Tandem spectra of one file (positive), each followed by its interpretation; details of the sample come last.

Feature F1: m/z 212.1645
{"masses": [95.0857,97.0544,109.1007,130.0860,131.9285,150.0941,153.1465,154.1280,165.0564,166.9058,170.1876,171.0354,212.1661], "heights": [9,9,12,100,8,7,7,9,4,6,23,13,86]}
Ranked ion formulas (unconfirmed): C12H22NO2+ 0.35. Small ions: 130.0860 C6H12NO2+, 109.1007 C8H13+, 95.0857 C7H11+. Elutes at 14.2 min.

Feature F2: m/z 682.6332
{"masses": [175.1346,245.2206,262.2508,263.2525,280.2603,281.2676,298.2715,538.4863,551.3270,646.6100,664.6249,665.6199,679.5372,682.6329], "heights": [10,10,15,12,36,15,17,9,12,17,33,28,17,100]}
Composition C42H84NO5+; not identified further. Elutes at 14.5 min.

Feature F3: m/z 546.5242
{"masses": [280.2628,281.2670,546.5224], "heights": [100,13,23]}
Ranked ion formulas (unconfirmed): C36H68NO2+ 0.50. Elutes at 14.3 min.

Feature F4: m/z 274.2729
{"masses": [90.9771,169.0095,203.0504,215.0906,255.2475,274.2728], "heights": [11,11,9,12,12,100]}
Tentative composition C16H36NO2+. Elutes at 14.5 min.

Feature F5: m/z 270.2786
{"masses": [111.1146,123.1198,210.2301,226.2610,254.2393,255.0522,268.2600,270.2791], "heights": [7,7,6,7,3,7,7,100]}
Tentative composition C17H36NO+. Elutes at 14.3 min.

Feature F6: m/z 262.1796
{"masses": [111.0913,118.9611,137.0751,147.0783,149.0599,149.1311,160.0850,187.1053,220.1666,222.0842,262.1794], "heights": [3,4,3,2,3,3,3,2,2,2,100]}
Tentative composition C16H24NO2+. Elutes at 14.1 min.

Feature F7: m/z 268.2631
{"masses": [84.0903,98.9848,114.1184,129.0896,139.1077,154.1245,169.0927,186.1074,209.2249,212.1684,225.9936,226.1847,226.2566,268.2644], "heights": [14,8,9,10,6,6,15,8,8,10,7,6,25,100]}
Tentative composition C17H34NO+. This scan alone may not settle the call. Elutes at 14.5 min.

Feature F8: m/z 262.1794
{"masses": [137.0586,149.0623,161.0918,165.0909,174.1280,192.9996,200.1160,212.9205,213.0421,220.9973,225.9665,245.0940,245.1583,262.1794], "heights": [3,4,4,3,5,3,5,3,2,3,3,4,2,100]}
Tentative composition C16H24NO2+. Elutes at 14.1 min.

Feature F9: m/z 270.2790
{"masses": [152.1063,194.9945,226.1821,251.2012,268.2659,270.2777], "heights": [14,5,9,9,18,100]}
Tentative composition C17H36NO+. Elutes at 13.9 min.

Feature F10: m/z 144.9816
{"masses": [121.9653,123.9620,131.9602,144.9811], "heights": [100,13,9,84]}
Likely inorganic or metal-containing ion. Estimated probability 0.80. Elutes at 14.5 min.

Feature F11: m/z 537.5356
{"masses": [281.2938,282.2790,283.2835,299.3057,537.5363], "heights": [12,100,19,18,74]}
Tentatively N-[2-(hexadecanoylamino)ethyl]hexadecanamide, CCCCCCCCCCCCCCCC(=O)NCCNC(=O)CCCCCCCCCCCCCCC or a related isomer (C34H68N2O2, [M+H]+). Likely class: Fatty Acyls. Estimated probability 0.50. Elutes at 14.4 min.
Possible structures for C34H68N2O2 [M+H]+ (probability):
- N-[2-(hexadecanoylamino)ethyl]hexadecanamide, CCCCCCCCCCCCCCCC(=O)NCCNC(=O)CCCCCCCCCCCCCCC: 39%
- other: 61%
Peak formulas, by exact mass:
- 281.2938 C18H37N2+
- 282.2790 C18H36NO+
- 299.3057 C18H39N2O+
- 537.5363 C34H69N2O2+ precursor

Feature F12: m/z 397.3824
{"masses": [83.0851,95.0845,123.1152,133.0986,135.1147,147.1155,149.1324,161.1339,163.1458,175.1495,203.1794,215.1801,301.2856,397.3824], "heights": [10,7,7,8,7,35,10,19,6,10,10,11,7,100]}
Composition C29H49+; not identified further. Elutes at 14.0 min.

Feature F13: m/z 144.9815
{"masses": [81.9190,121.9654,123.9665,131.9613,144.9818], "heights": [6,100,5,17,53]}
Likely inorganic or metal-containing ion. Estimated probability 0.80. Elutes at 14.0 min.

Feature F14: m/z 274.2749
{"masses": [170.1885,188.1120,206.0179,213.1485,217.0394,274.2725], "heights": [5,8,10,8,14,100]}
Tentative composition C16H36NO2+. This scan alone may not settle the call. Elutes at 14.5 min.

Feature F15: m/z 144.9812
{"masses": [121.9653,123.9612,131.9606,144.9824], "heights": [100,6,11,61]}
Likely inorganic or metal-containing ion. Estimated probability 0.80. Elutes at 14.0 min.

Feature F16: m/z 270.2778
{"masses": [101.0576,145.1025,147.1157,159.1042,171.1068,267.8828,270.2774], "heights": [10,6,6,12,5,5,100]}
Tentative composition C17H36NO+. This scan alone may not settle the call. Elutes at 14.0 min.

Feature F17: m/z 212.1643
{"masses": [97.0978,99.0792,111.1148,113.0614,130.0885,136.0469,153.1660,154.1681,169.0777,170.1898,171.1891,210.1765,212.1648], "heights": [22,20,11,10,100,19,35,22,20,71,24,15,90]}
Composition C12H22NO2+; not identified further. This scan alone may not settle the call. Elutes at 14.2 min.

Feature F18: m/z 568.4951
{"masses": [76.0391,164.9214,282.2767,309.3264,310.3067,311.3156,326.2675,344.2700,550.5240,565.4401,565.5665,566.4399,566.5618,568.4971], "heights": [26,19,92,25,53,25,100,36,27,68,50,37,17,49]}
Tentative composition C34H66NO5+. This scan alone may not settle the call. Much of the strong signal is not assigned to this ion. Elutes at 13.8 min.

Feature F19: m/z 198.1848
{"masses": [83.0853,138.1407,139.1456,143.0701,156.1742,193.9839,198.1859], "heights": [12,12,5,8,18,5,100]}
Ion C12H24NO+, likely [M+H]+ of C12H23NO; structure open. Estimated probability 0.86. Elutes at 14.3 min.
Peak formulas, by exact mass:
- 83.0853 C6H11+
- 156.1742 C10H22N+ (C2H2O lost)
- 198.1859 C12H24NO+ precursor

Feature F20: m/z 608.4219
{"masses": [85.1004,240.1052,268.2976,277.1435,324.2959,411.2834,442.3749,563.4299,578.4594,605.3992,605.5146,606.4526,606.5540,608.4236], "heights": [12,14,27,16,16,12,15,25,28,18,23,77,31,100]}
Small ions: 85.1004 C6H13+. Elutes at 13.8 min.

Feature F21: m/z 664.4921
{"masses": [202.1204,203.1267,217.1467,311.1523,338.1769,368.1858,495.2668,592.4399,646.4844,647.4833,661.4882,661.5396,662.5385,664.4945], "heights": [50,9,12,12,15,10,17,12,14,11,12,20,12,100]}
Tentative composition C42H66NO5+. Elutes at 14.0 min.

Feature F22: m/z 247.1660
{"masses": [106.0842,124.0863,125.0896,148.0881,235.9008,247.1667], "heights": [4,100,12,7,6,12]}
Tentative composition C12H19N6+. This scan alone may not settle the call. Estimated probability 0.90. Elutes at 14.5 min.
Peak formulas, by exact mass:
- 124.0863 C6H10N3+
- 247.1667 C12H19N6+ precursor

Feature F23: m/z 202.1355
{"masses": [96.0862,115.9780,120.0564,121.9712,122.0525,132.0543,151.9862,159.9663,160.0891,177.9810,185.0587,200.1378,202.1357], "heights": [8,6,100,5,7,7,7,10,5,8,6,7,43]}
Tentative composition C11H21ClN+. This scan alone may not settle the call. Estimated probability 0.79. Elutes at 14.4 min.
Peak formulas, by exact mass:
- 120.0564 C5H11ClN+ (C6H10 lost)
- 160.0891 C8H15ClN+ (C3H6 lost)
- 202.1357 C11H21ClN+ precursor

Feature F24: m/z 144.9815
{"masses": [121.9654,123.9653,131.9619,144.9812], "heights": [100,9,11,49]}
Likely inorganic or metal-containing ion. Estimated probability 0.80. Elutes at 14.5 min.

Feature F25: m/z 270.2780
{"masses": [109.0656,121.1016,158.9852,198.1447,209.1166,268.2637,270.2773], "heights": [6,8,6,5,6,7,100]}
Tentative composition C17H36NO+. This scan alone may not settle the call. Elutes at 13.9 min.

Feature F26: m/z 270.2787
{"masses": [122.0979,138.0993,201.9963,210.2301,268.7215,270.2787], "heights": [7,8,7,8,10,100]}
Tentative composition C17H36NO+. Elutes at 13.9 min.

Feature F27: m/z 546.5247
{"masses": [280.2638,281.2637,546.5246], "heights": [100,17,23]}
Ranked ion formulas (unconfirmed): C36H68NO2+ 0.25. Elutes at 14.3 min.

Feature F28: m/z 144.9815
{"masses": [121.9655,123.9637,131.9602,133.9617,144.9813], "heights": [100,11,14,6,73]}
Likely inorganic or metal-containing ion. Estimated probability 0.80. Elutes at 14.5 min.

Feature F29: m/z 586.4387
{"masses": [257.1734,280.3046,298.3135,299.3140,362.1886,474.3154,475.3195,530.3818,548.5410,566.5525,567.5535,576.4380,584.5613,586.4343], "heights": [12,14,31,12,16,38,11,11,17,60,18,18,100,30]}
Tentative composition C36H61NO3P+. This scan alone may not settle the call. Much of the strong signal is not assigned to this ion. Elutes at 13.8 min.

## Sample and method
Source: Mus musculus
MS platform: maXis
Preparation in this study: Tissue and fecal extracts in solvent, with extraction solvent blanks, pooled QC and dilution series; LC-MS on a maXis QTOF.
Data set: CalTech murine model autism study
Tags: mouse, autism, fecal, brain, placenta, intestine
